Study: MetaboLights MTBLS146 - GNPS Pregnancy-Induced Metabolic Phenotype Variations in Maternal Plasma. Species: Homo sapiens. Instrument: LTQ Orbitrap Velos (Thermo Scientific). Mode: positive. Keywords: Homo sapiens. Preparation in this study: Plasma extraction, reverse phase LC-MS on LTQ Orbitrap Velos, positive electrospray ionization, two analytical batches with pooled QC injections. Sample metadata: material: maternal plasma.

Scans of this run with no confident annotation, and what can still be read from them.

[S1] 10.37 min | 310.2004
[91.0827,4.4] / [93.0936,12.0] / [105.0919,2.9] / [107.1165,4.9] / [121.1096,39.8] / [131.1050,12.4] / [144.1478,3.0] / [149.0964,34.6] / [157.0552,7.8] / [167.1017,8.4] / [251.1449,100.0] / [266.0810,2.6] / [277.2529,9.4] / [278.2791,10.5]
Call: Ion formula probably C15H29NNaO4+. Another ion of the same compound would help confirm this. Some main peaks are unassigned, so the spectrum may be mixed.

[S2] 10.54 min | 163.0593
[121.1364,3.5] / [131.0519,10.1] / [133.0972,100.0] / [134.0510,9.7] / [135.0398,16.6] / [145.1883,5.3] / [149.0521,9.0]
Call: Ion formula probably C6H11O5+. This scan alone may not settle the call. Some main peaks are unassigned, so the spectrum may be mixed.

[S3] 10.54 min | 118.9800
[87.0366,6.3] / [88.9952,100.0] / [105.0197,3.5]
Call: Reads as inorganic or metal-containing ion. This scan alone may not settle the call. Estimated probability 0.78.

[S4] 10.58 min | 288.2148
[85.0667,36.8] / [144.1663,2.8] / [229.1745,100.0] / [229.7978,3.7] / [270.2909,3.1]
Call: Composition C15H30NO4+; not identified further. This scan alone may not settle the call. Some main peaks are unassigned, so the spectrum may be mixed.

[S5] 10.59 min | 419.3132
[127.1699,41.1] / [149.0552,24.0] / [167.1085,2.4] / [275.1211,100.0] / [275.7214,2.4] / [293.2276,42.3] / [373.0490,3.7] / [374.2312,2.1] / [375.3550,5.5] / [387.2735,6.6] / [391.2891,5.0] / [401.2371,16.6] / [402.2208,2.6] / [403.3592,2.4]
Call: Ion formula probably C26H43O4+. This scan alone may not settle the call. Some main peaks are unassigned, so the spectrum may be mixed.

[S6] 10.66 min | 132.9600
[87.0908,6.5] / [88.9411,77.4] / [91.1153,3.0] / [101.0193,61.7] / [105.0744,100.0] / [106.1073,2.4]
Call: Reads as inorganic or metal-containing ion. This scan alone may not settle the call. Estimated probability 0.78.

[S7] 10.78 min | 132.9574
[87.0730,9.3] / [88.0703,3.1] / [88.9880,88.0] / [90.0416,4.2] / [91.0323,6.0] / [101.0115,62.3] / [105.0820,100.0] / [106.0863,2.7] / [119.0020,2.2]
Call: Reads as inorganic or metal-containing ion. This scan alone may not settle the call. Estimated probability 0.67.

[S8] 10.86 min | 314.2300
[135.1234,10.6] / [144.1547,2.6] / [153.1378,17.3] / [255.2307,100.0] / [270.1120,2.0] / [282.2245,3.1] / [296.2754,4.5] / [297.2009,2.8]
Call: Ion formula probably C17H32NO4+. This scan alone may not settle the call. Estimated probability 0.72.
Annotated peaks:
  255.2307: C16H31O2+ (CHNO2 lost)
